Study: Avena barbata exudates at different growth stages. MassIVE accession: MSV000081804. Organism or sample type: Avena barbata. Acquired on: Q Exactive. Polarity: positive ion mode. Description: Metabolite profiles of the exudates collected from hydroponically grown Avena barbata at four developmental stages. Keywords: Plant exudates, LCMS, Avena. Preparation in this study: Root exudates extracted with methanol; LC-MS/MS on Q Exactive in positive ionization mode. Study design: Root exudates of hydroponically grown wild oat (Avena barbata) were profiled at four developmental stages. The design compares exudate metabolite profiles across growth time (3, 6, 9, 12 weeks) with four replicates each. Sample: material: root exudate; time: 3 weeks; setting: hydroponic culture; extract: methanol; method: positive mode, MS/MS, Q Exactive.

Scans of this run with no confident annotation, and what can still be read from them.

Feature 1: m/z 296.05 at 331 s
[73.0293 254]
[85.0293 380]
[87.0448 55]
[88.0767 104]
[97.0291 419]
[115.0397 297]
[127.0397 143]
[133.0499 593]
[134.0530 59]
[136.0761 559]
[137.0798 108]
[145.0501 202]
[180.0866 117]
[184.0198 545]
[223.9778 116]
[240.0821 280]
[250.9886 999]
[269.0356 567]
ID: By mass alone: 115.0397 C5H7O3+, 88.0767 C4H10NO+, 87.0448 C4H7O2+, 85.0293 C4H5O2+, 73.0293 C3H5O2+.

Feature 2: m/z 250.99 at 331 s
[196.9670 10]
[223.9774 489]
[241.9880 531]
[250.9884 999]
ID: Likely inorganic or metal-containing ion.

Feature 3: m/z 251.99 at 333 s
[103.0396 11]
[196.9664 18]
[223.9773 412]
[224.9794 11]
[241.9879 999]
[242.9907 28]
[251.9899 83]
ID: Likely inorganic or metal-containing ion.

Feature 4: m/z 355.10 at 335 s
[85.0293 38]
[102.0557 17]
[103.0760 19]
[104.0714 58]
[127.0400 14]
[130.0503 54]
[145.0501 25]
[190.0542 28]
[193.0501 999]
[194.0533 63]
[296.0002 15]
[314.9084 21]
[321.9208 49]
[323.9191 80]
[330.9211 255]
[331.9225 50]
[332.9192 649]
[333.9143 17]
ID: By mass alone: 130.0503 C5H8NO3+, 104.0714 C4H10NO2+.

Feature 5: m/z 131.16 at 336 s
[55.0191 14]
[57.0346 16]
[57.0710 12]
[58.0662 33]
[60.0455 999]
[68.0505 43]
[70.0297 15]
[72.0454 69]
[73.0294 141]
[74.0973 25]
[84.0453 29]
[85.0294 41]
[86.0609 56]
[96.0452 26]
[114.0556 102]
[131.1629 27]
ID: No annotation.

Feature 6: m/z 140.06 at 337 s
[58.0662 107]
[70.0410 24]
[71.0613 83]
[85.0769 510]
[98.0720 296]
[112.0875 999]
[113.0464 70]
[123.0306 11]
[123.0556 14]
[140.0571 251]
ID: By mass alone: 71.0613 C3H7N2+.

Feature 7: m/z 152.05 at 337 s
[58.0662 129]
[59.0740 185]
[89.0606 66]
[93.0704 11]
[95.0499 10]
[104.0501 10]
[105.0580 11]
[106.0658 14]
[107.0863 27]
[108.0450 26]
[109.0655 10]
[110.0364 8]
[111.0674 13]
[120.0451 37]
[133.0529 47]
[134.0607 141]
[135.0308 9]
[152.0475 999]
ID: By mass alone: 89.0606 C4H9O2+. Often a marker: 89.0606 (polyethylene glycol unit); isomers are possible.

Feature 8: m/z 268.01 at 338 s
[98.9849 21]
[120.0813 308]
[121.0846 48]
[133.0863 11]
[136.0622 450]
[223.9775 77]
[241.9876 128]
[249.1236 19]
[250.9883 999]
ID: Likely inorganic or metal-containing ion. A better scan would help confirm this.

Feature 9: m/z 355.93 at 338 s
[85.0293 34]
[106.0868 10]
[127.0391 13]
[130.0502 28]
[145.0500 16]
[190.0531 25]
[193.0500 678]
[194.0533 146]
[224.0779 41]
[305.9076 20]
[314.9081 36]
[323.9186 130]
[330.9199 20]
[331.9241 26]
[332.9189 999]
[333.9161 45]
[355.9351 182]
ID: Likely inorganic or metal-containing ion. A better scan would help confirm this.

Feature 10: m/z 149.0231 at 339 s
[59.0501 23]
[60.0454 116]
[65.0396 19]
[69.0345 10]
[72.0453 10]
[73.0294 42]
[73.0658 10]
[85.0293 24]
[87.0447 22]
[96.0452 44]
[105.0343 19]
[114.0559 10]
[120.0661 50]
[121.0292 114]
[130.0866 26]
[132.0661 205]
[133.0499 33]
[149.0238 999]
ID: By mass alone: 87.0447 C4H7O2+, 85.0293 C4H5O2+, 73.0294 C3H5O2+, 69.0345 C4H5O+, 65.0396 C5H5+.

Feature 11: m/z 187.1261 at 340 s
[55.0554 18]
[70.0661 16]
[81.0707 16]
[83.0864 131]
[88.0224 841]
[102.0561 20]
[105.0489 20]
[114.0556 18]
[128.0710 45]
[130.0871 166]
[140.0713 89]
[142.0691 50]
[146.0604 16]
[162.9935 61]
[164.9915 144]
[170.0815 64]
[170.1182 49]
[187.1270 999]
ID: By mass alone: 83.0864 C6H11+.

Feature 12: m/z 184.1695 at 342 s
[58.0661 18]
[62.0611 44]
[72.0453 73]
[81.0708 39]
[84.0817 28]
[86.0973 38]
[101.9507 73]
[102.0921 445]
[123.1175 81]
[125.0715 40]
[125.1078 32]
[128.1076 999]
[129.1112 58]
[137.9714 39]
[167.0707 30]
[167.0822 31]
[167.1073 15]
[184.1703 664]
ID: By mass alone: 128.1076 C7H14NO+, 123.1175 C9H15+, 102.0921 C5H12NO+, 72.0453 C3H6NO+.

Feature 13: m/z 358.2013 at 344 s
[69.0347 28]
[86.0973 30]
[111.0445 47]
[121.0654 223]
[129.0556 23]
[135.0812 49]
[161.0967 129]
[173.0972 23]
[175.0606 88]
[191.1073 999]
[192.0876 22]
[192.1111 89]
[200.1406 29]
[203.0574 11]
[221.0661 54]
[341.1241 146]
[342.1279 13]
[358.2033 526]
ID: By mass alone: 121.0654 C8H9O+.

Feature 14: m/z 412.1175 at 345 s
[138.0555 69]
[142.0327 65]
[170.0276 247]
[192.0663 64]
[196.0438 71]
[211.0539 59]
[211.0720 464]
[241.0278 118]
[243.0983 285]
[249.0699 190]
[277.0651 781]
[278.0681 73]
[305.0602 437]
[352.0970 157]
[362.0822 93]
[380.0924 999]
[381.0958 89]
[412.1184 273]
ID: By mass alone: 138.0555 C7H8NO2+.

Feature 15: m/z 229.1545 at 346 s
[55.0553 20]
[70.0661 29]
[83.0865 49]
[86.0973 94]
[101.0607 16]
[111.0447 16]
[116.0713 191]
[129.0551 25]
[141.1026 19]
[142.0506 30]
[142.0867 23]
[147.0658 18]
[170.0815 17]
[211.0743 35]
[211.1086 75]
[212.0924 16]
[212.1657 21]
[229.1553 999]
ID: By mass alone: 142.0867 C7H12NO2+, 142.0506 C6H8NO3+, 129.0551 C6H9O3+, 116.0713 C5H10NO2+, 111.0447 C6H7O2+, 101.0607 C5H9O2+, 86.0973 C5H12N+, 83.0865 C6H11+, 70.0661 C4H8N+. Often a marker: 86.0973 (leucine or isoleucine immonium), 70.0661 (proline immonium); isomers are possible.

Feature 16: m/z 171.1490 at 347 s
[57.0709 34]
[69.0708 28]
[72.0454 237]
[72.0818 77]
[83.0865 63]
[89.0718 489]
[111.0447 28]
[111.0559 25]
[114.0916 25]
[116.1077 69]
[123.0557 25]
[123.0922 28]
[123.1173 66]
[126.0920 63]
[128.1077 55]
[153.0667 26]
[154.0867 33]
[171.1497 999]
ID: By mass alone: 128.1077 C7H14NO+, 126.0920 C7H12NO+, 123.1173 C9H15+, 116.1077 C6H14NO+, 89.0718 C3H9N2O+, 83.0865 C6H11+, 72.0818 C4H10N+, 72.0454 C3H6NO+, 69.0708 C5H9+, 57.0709 C4H9+.

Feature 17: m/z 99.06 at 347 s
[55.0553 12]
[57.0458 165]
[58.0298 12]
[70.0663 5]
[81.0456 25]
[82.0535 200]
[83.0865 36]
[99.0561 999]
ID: Unknown.

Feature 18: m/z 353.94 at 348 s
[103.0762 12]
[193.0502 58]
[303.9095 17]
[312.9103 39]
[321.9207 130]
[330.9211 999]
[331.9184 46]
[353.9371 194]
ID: Likely inorganic or metal-containing ion.

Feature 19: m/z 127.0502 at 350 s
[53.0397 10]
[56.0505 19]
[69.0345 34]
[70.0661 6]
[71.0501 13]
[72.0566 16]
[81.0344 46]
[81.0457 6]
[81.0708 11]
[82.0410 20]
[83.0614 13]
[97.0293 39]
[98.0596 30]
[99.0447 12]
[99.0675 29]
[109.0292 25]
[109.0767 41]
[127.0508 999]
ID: By mass alone: 99.0447 C5H7O2+, 97.0293 C5H5O2+, 83.0614 C4H7N2+, 81.0457 C4H5N2+, 81.0344 C5H5O+, 71.0501 C4H7O+, 69.0345 C4H5O+.

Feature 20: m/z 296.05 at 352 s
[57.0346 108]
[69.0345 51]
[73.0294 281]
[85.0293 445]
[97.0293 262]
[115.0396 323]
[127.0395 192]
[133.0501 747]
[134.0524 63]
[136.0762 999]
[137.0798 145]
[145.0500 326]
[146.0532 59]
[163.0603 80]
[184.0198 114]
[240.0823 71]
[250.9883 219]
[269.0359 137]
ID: By mass alone: 127.0395 C6H7O3+, 115.0396 C5H7O3+, 85.0293 C4H5O2+, 73.0294 C3H5O2+, 69.0345 C4H5O+.

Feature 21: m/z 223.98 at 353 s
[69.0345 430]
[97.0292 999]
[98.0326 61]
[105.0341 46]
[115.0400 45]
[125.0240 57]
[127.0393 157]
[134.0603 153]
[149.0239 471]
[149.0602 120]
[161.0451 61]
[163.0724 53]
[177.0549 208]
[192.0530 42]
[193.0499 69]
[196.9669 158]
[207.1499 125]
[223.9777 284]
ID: Unknown.

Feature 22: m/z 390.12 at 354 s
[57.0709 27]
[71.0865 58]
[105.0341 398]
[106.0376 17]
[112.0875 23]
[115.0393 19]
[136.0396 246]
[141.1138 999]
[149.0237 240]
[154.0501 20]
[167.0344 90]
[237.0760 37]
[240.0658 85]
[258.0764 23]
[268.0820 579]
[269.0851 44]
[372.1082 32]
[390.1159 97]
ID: By mass alone: 141.1138 C6H13N4+, 71.0865 C5H11+.

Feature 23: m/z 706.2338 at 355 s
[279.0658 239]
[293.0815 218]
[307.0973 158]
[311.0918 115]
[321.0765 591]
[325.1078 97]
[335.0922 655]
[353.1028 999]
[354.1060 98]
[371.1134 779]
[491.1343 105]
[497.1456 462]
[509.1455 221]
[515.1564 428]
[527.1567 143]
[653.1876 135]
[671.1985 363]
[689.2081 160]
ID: Unassigned.

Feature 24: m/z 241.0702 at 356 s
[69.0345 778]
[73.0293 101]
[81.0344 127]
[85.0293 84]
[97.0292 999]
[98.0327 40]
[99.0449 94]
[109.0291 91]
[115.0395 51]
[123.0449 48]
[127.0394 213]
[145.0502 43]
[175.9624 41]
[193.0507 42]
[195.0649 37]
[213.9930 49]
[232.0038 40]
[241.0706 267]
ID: By mass alone: 127.0394 C6H7O3+, 115.0395 C5H7O3+, 109.0291 C6H5O2+, 99.0449 C5H7O2+, 97.0292 C5H5O2+, 85.0293 C4H5O2+, 81.0344 C5H5O+, 73.0293 C3H5O2+, 69.0345 C4H5O+.

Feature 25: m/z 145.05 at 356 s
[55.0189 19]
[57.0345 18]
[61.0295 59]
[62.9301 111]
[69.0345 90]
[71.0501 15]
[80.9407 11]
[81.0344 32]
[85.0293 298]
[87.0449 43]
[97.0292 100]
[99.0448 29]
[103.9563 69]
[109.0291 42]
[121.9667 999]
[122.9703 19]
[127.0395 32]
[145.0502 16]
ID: By mass alone: 97.0292 C5H5O2+, 85.0293 C4H5O2+, 69.0345 C4H5O+.
